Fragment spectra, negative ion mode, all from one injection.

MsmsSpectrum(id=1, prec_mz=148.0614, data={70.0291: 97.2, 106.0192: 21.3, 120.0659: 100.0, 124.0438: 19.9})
Best ion formula, uncertain: C5H10NO4-. A better scan would help confirm this. Estimated probability 0.88. Retention 452 s. Collision energy 35.
Fragment ions: 70.0291 = C3H4NO- (loss of C2H6O3); 120.0659 = C4H10NO3- (loss of CO)

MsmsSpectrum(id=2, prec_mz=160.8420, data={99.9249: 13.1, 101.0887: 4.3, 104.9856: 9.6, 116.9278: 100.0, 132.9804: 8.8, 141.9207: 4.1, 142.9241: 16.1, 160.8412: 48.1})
Reads as inorganic or metal-containing ion. Estimated probability 0.80. Retention 452 s. Collision energy 35.

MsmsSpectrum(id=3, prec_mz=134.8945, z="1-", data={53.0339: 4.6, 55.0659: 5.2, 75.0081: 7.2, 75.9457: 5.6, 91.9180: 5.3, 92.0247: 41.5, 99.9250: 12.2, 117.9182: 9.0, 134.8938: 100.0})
Reads as inorganic or metal-containing ion. A better scan would help confirm this. Estimated probability 0.78. The spectrum may be mixed. Retention 453 s. Collision energy 35.

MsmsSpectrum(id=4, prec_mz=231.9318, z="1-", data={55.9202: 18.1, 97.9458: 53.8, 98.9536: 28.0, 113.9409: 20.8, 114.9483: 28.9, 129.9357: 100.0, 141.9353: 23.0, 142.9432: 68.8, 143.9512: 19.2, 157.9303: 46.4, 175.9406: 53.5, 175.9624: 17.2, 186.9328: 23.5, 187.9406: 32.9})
Reads as inorganic or metal-containing ion. Estimated probability 0.80. Retention 453 s. Collision energy 35.

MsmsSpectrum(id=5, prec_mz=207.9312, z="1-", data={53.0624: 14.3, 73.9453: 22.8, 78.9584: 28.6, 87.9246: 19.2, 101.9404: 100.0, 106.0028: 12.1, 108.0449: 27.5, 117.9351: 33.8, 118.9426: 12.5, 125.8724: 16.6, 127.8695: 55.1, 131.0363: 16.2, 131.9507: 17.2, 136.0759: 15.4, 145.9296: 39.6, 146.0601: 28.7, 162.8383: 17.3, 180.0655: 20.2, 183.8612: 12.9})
Reads as inorganic or metal-containing ion. Estimated probability 0.80. Retention 453 s. Collision energy 35.

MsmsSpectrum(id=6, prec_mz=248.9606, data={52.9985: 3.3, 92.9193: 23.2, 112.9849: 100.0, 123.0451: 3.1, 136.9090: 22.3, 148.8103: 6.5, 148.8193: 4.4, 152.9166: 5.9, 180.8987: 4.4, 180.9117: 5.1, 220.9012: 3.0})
Reads as inorganic or metal-containing ion. A better scan would help confirm this. Estimated probability 0.78. Retention 453 s. Collision energy 35.

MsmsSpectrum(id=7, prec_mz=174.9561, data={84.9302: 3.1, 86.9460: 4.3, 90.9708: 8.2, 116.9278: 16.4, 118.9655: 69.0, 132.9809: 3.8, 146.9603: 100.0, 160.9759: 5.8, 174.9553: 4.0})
Probably not a sample metabolite as such: calcium adduct ion, CaC3H3O6-. Estimated probability 0.89. Retention 454 s. Collision energy 35.

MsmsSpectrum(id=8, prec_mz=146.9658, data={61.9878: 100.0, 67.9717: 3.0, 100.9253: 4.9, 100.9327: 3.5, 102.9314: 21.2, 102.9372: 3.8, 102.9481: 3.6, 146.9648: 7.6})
Reads as inorganic or metal-containing ion. A better scan would help confirm this. Estimated probability 0.78. Retention 454 s. Collision energy 35.

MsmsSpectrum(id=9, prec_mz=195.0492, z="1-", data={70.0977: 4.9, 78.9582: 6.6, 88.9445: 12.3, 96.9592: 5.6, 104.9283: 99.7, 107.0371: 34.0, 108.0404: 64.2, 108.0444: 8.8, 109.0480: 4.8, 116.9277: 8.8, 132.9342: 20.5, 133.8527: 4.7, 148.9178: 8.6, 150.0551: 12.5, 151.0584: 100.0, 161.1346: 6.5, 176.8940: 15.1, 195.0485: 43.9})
Composition C9H8NO4-; not identified further. What was isolated is the M+1 isotope of that ion. Retention 454 s. Collision energy 35.

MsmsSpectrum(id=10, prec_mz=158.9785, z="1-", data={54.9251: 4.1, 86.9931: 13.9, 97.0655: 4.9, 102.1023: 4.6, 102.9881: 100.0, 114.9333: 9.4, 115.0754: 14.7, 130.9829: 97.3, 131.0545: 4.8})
Probably not a sample metabolite as such: magnesium adduct ion, MgC3H3O6-. Estimated probability 0.86. Retention 454 s. Collision energy 35.

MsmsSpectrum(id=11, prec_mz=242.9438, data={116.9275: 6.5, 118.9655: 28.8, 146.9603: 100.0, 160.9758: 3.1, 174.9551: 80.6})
Reads as inorganic or metal-containing ion. A better scan would help confirm this. Estimated probability 0.78. Retention 455 s. Collision energy 35.

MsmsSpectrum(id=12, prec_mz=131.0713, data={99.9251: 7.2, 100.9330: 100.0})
Reads as inorganic or metal-containing ion. Estimated probability 0.80. The spectrum may be mixed. Retention 455 s. Collision energy 35.

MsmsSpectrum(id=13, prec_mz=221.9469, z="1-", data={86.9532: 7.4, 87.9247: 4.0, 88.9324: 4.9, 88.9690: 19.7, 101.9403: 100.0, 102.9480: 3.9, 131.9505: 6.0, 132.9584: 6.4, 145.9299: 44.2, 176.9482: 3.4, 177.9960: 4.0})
Reads as inorganic or metal-containing ion. Estimated probability 0.80. Retention 455 s. Collision energy 35.

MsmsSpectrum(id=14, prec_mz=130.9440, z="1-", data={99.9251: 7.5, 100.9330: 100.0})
Reads as inorganic or metal-containing ion. Estimated probability 0.80. Retention 456 s. Collision energy 35.

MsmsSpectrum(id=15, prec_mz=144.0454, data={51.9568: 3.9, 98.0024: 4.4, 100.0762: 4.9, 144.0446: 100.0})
Best ion formula, uncertain: C9H6NO-. Retention 456 s. Collision energy 35.

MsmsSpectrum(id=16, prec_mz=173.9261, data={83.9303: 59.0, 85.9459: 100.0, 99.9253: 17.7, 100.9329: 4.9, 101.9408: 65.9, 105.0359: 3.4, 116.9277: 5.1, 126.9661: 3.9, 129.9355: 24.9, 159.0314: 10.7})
Reads as inorganic or metal-containing ion. Estimated probability 0.80. Retention 456 s. Collision energy 35.

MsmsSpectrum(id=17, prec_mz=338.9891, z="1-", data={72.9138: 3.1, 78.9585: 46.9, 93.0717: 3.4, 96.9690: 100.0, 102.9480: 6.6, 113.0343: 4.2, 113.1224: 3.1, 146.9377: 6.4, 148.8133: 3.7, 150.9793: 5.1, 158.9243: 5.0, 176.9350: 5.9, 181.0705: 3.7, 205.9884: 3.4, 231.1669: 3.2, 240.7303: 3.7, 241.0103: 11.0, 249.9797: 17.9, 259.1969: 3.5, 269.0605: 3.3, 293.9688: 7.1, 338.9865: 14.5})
[M-H]- of C6H14O12P2; a weak lead is Glucose-1,6-diphosphate, O=P(O)(O)OCC1OC(OP(=O)(O)O)C(O)C(O)C1O or something close to it. A better scan would help confirm this. Estimated probability 0.62. Retention 456 s. Collision energy 35.
Candidates for C6H14O12P2 [M-H]-, with the chance of each: Fructose 2,6-bisphosphate, O=P(O)(O)OCC1OC(CO)(OP(=O)(O)O)C(O)C1O: 30%; Fosfructose, O=P(O)(O)OCC1OC(O)(COP(=O)(O)O)C(O)C1O: 14%; Glucose-1,6-diphosphate, O=P(O)(O)OCC1OC(OP(=O)(O)O)C(O)C(O)C1O: 13%; 1,6-di-O-phosphono-fructose, O=C(COP(=O)(O)O)C(O)C(O)C(O)COP(=O)(O)O: 7%; none of these: 36%
Fragment ions: 78.9585 = O3P-; 96.9690 = H2O4P-; 150.9793 = C3H4O5P- (loss of C3H9O7P); 241.0103 = C6H10O8P- (loss of H3PO4); 338.9865 = precursor

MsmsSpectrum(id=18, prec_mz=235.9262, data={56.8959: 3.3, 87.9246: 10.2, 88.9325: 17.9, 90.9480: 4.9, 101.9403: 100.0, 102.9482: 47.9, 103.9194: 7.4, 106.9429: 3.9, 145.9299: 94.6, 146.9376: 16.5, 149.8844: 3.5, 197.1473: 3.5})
Reads as inorganic or metal-containing ion. Estimated probability 0.80. Retention 457 s. Collision energy 35.

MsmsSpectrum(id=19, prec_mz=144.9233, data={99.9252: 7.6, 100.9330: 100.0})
Reads as inorganic or metal-containing ion. Estimated probability 0.80. Retention 457 s. Collision energy 35.

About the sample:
Source: Homo sapiens
Acquired on: Thermo Fusion Tribrid Orbitrap
Study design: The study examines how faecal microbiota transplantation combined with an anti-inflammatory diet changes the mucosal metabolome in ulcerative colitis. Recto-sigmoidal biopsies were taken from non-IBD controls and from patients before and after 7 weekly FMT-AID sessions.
Material: colon biopsy
Treatment: before FMT-AID
Clinical group: ulcerative colitis
This injection: factor: Pre-FMT; chromatography: Reversed phase; ACQUITY UPLC CSH C18 (100 x 1 mm, 1.7 um)
Dataset: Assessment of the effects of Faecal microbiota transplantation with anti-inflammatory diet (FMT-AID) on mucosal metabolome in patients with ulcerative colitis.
